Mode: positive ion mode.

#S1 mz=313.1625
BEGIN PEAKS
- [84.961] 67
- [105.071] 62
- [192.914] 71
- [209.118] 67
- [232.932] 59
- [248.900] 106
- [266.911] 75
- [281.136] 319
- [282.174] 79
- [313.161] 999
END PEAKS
Ion C14H26NaO6+, likely [M+Na]+ of C14H26O6; structure open. Observed at 3.2 min.

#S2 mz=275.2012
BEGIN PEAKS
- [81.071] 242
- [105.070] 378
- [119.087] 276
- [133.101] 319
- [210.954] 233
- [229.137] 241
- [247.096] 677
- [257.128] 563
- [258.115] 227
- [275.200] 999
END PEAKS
Composition C18H27O2+; not identified further. Much of the strong signal is not assigned to this ion. Observed at 3.3 min.

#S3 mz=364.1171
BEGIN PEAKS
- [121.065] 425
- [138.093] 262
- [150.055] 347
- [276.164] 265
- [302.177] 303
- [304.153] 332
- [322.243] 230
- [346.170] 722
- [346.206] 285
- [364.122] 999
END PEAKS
By mass alone: 121.065 C8H9O+. Observed at 3.3 min.

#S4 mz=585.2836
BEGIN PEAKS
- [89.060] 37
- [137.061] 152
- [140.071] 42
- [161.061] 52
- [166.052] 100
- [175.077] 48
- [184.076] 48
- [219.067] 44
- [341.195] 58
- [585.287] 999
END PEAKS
By mass alone: 140.071 C7H10NO2+, 89.060 C4H9O2+. Often a marker: 89.060 (polyethylene glycol unit); isomers are possible. Observed at 3.3 min.

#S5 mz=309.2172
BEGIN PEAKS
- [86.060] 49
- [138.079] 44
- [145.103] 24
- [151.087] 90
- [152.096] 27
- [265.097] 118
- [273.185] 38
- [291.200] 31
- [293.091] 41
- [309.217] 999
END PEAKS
Best ion formula, uncertain: C17H29N2O3+. A better scan would help confirm this. Observed at 3.3 min.

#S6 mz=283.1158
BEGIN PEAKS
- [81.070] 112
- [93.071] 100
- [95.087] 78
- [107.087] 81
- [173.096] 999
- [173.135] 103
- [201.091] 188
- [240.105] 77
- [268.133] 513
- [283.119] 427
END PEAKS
Best ion formula, uncertain: C12H20NaO6+. Another ion of the same compound would help confirm this. Much of the strong signal is not assigned to this ion. Observed at 3.3 min.

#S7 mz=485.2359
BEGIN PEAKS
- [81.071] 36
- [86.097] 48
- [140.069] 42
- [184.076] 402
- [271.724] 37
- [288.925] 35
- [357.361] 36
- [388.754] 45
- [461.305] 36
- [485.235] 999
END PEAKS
By mass alone: 86.097 C5H12N+, 81.071 C6H9+. Observed at 3.3 min.

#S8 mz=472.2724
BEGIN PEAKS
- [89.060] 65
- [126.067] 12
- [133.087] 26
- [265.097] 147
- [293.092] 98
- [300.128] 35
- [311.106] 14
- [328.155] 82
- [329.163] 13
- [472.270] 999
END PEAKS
Best ion formula, uncertain: C28H34N5O2+. Observed at 3.3 min.
Annotated peaks: 472.270 C28H34N5O2+ (precursor) | 328.155 C20H18N5+ | 293.092 C15H11N5O2+• | 265.097 C16H13N2O2+ | 126.067 C5H8N3O+

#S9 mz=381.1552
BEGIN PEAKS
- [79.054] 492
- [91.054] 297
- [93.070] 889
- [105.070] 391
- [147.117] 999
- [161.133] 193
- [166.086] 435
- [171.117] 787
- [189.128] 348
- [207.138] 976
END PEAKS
Best ion formula, uncertain: C19H25O8+. Observed at 3.3 min.
Annotated peaks: 207.138 C13H19O2+ | 189.128 C13H17O+ | 171.117 C13H15+ | 161.133 C12H17+ | 147.117 C11H15+ | 105.070 C8H9+ | 93.070 C7H9+ | 91.054 C7H7+ | 79.054 C6H7+

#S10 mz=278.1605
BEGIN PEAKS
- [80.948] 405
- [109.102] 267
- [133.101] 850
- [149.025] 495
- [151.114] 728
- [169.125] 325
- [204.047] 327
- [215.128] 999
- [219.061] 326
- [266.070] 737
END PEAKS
Best ion formula, uncertain: C12H24NO6+. Another ion of the same compound would help confirm this. Observed at 3.3 min.

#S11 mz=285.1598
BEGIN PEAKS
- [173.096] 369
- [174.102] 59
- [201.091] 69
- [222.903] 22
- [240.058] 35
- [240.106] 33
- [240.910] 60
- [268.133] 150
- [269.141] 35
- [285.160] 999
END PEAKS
Best ion formula, uncertain: C17H21N2O2+. Observed at 3.3 min.
Annotated peaks: 285.160 C17H21N2O2+ (precursor) | 268.133 C17H18NO2+ loss of NH3 | 201.091 C13H13O2+ loss of C4H8N2 | 173.096 C12H13O+

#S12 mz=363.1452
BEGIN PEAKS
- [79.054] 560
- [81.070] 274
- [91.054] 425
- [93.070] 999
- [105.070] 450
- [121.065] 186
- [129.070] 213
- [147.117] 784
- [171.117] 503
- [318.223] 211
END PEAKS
Best ion formula, uncertain: C19H23O7+. Another ion of the same compound would help confirm this. Observed at 3.3 min.
Annotated peaks: 171.117 C13H15+ | 147.117 C11H15+ | 129.070 C10H9+ | 121.065 C8H9O+ | 105.070 C8H9+ | 93.070 C7H9+ | 91.054 C7H7+ | 81.070 C6H9+ | 79.054 C6H7+

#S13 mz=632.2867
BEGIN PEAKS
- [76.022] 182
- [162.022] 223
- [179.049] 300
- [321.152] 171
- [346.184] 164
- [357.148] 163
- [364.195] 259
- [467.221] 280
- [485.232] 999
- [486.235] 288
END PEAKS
Ion C28H46N3O11S+, likely [M+H]+ of C28H45N3O11S; structure open. Class: Carboxylic acids and derivatives. A better scan would help confirm this. Observed at 3.3 min.
Annotated peaks: 485.232 C23H37N2O7S+ | 467.221 C23H35N2O6S+ | 364.195 C20H30NO3S+ | 357.148 C16H25N2O5S+ | 321.152 C18H25O3S+ | 162.022 C5H8NO3S+ | 76.022 C2H6NS+

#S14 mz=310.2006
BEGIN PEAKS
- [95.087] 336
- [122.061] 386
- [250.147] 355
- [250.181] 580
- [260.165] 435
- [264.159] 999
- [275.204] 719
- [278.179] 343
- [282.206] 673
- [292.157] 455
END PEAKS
Precursor loses CO to 282.206, C2H6O to 264.159. Observed at 3.3 min.

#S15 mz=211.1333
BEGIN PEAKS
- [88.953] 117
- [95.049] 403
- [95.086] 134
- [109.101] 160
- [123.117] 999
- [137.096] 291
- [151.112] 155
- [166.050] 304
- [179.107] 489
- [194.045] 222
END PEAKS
Ion C12H19O3+, likely [M+H]+ of C12H18O3; structure open. Observed at 3.3 min.
Annotated peaks: 179.107 C11H15O2+ loss of CH4O | 151.112 C10H15O+ loss of C2H4O2 | 137.096 C9H13O+ loss of C3H6O2 | 123.117 C9H15+ loss of C3H4O3 | 109.101 C8H13+ | 95.086 C7H11+ | 95.049 C6H7O+

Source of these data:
Sample origin: Zea mays
MS platform: Q-Exactive
Preparation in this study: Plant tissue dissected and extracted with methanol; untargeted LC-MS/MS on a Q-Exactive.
Treatment: untreated control
Material: corn plant tissue
Extract: methanol
Project: Corn-Bacillus Interaction V
